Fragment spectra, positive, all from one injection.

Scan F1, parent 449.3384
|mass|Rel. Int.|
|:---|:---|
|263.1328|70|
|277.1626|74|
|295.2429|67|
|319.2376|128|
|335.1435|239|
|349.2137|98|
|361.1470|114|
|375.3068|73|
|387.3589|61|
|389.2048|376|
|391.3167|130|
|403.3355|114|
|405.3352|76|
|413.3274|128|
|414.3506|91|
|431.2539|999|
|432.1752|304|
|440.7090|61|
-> Best ion formula, uncertain: C26H45N2O4+. A better scan would help confirm this. Some main peaks are unassigned, so the spectrum may be mixed. Retention 716 s.

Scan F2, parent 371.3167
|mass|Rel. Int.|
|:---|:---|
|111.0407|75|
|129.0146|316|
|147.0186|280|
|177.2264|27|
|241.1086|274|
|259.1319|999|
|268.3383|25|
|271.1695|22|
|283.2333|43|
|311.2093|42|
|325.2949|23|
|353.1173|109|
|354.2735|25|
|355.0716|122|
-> The ion is C22H43O4+. A better scan would help confirm this. Some main peaks are unassigned, so the spectrum may be mixed. Retention 719 s.

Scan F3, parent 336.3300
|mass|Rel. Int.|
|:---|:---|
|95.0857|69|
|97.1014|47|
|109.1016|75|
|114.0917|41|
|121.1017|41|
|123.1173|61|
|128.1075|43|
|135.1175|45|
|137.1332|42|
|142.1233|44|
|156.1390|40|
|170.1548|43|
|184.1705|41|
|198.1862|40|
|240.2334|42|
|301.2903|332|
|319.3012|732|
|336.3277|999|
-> Small ions: 135.1175 C10H15+, 128.1075 C7H14NO+, 123.1173 C9H15+, 121.1017 C9H13+, 114.0917 C6H12NO+, 109.1016 C8H13+, 97.1014 C7H13+, 95.0857 C7H11+. Retention 725 s.

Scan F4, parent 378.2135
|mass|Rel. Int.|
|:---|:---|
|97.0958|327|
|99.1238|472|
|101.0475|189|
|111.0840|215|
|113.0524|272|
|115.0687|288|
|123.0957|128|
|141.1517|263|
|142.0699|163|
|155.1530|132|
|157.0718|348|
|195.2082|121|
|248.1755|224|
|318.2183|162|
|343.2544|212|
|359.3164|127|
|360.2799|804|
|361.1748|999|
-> Best ion formula, uncertain: C17H32NO8+. A better scan would help confirm this. Retention 737 s.

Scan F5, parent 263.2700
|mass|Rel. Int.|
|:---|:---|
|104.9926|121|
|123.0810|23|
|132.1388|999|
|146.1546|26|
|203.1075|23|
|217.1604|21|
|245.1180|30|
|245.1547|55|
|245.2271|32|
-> Best ion formula, uncertain: C14H35N2O2+. Retention 741 s.
Peak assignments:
- 132.1388 = C7H18NO+

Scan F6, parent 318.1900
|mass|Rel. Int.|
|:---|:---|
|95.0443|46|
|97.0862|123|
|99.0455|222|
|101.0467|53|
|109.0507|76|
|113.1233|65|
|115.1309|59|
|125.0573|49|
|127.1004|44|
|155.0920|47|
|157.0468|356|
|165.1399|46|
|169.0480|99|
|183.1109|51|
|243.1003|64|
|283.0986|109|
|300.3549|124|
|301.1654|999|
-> Ion C15H28NO6+, likely [M+NH4]+ of C15H24O6; structure open. A better scan would help confirm this. Retention 745 s.
Peak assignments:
- 301.1654 = C15H25O6+ (loss of NH3)
- 109.0507 = C3H9O4+

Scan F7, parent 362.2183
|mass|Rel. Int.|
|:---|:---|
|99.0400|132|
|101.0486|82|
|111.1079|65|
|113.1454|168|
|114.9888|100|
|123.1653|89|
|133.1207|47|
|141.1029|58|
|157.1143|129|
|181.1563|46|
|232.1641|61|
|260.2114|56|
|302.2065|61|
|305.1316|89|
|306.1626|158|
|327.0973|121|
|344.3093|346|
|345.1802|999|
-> The ion is C17H32NO7+. A better scan would help confirm this. Retention 755 s.

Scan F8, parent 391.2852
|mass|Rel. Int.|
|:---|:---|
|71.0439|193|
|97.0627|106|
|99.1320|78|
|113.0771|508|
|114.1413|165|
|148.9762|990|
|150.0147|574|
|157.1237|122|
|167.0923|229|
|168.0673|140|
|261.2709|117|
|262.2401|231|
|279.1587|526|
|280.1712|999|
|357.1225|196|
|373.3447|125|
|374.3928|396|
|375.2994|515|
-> Best ion formula, uncertain: C24H39O4+. Some main peaks are unassigned, so the spectrum may be mixed. Retention 777 s.

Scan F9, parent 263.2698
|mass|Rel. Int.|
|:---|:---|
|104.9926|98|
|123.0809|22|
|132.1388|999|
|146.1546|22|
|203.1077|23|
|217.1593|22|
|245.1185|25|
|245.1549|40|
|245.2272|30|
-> Best ion formula, uncertain: C14H35N2O2+. Retention 781 s.
Peak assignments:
- 132.1388 = C7H18NO+

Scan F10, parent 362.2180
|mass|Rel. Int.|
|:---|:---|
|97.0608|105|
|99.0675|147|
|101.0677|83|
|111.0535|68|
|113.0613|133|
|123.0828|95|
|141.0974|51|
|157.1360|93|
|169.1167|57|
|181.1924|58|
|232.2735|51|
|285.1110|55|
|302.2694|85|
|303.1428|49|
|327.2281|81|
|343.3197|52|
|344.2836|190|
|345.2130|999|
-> The ion is C17H32NO7+. A better scan would help confirm this. Retention 789 s.

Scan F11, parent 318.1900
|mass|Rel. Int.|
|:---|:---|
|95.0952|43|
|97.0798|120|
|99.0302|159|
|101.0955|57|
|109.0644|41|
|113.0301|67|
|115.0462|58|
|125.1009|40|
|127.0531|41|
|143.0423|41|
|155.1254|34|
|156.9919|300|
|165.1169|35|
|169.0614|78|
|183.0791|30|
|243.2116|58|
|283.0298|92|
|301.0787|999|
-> The ion is C15H28NO6+. A better scan would help confirm this. Some main peaks are unassigned, so the spectrum may be mixed. Retention 808 s.

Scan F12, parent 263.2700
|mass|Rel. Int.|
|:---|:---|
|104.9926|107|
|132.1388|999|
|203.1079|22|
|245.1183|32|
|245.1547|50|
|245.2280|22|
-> Best ion formula, uncertain: C14H35N2O2+. Retention 818 s.
Peak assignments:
- 132.1388 = C7H18NO+

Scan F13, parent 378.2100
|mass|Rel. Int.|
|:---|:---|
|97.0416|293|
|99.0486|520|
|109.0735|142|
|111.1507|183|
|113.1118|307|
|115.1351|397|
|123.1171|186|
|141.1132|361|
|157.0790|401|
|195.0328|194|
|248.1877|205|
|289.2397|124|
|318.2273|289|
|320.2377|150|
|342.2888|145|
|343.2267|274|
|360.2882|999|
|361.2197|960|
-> Small ions: 141.1132 C6H13N4+, 123.1171 C9H15+. Retention 820 s.

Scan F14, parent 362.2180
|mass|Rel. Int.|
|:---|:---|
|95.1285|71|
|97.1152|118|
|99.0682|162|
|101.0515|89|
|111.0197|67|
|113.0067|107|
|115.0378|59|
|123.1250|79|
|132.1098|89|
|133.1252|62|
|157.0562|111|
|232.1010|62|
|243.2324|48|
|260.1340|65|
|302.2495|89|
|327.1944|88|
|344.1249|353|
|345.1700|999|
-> The ion is C17H32NO7+. A better scan would help confirm this. Retention 825 s.

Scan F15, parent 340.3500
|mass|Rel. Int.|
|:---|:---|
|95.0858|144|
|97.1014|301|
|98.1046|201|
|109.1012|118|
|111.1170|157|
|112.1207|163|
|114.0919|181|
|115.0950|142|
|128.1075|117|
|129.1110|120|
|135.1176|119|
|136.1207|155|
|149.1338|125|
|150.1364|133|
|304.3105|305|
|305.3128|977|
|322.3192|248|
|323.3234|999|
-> Mass differences fit NH3 to 323.3234, H2O + NH3 to 305.3128. Small ions: 135.1176 C10H15+, 128.1075 C7H14NO+, 114.0919 C6H12NO+, 111.1170 C8H15+, 109.1012 C8H13+, 97.1014 C7H13+, 95.0858 C7H11+. Retention 838 s.

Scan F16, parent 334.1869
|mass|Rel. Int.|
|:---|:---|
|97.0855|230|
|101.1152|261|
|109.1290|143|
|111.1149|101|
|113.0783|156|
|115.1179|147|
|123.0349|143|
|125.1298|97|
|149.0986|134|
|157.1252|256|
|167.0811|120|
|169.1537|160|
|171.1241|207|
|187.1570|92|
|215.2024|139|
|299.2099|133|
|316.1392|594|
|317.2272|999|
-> Best ion formula, uncertain: C15H28NO7+. A better scan would help confirm this. Retention 841 s.

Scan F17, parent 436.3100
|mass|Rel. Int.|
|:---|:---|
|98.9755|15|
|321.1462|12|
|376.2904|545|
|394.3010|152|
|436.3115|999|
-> Candidate ion formulas, none certain: C22H46NO5S+ 0.56. Assuming C22H46NO5S+: peaks explained: 394.3010 C20H44NO4S+, 376.2904 C20H42NO3S+. Mass differences fit C2H2O to 394.3010, C2H4O2 to 376.2904. Retention 841 s.

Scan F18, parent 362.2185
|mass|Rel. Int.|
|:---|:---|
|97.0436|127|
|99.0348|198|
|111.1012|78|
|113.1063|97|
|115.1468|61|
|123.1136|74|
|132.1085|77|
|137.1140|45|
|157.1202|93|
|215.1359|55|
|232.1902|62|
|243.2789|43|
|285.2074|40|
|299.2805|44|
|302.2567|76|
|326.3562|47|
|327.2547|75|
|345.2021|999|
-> The ion is C17H32NO7+. A better scan would help confirm this. Retention 845 s.

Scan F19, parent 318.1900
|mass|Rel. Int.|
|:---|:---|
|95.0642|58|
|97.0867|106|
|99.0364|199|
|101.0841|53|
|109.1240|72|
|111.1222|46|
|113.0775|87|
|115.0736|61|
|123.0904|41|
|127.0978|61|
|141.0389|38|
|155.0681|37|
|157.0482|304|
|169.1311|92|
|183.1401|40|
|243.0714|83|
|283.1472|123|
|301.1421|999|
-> The ion is C15H28NO6+. A better scan would help confirm this. Some main peaks are unassigned, so the spectrum may be mixed. Retention 853 s.

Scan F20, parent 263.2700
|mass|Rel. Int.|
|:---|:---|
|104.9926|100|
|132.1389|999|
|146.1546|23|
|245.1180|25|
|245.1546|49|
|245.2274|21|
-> Best ion formula, uncertain: C14H35N2O2+. Retention 853 s.
Peak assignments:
- 132.1389 = C7H18NO+

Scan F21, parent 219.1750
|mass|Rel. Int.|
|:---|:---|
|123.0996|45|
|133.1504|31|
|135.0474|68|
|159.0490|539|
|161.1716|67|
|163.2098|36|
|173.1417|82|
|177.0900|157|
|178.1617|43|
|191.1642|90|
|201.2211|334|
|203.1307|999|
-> Best ion formula, uncertain: C15H23O+. A better scan would help confirm this. Some main peaks are unassigned, so the spectrum may be mixed. Retention 867 s.

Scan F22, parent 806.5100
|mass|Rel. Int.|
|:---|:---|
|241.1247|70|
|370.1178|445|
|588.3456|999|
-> Ion C48H69N3NaO6+, likely [M+Na]+ of C48H69N3O6; structure open. A better scan would help confirm this. Retention 869 s.
Chance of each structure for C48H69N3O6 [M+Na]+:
- Irganox 3114, CC(C)(C)c1cc(Cn2c(=O)n(Cc3cc(C(C)(C)C)c(O)c(C(C)(C)C)c3)c(=O)n(Cc3cc(C(C)(C)C)c(O)c(C(C)(C)C)c3)c2=O)cc(C(C)(C)C)c1O, p=30%
- something else, p=70%
Peak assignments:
- 370.1178 = C20H17N3NaO3+

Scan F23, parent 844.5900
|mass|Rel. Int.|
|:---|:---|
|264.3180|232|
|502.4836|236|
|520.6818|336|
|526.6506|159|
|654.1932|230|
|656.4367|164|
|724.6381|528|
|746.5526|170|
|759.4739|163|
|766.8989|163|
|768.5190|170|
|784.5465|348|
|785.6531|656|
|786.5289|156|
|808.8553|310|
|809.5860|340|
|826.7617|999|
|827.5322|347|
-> Best ion formula, uncertain: C49H83NO8P+. A better scan would help confirm this. Retention 870 s.

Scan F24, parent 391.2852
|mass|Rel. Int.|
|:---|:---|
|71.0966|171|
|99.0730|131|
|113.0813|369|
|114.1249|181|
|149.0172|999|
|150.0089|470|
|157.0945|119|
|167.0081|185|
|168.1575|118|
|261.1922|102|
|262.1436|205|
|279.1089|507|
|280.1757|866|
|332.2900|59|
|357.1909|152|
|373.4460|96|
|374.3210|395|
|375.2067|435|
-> Best ion formula, uncertain: C24H39O4+. A better scan would help confirm this. Some main peaks are unassigned, so the spectrum may be mixed. Retention 877 s.

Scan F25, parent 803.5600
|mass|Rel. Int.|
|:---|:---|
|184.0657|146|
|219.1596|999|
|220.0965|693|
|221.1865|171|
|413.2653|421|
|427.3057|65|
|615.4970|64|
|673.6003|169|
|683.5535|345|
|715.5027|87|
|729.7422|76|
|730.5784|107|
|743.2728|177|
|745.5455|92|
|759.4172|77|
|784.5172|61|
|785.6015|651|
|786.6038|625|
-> [M+NH4]+ of C48H69N3O6; a weak lead is Irganox 3114, CC(C)(C)c1cc(Cn2c(=O)n(Cc3cc(C(C)(C)C)c(O)c(C(C)(C)C)c3)c(=O)n(Cc3cc(C(C)(C)C)c(O)c(C(C)(C)C)c3)c2=O)cc(C(C)(C)C)c1O or something close to it. What was isolated is the M+2 isotope of that ion. Retention 881 s.

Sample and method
Mass spectrometer: LTQ Velos ETD
Sample: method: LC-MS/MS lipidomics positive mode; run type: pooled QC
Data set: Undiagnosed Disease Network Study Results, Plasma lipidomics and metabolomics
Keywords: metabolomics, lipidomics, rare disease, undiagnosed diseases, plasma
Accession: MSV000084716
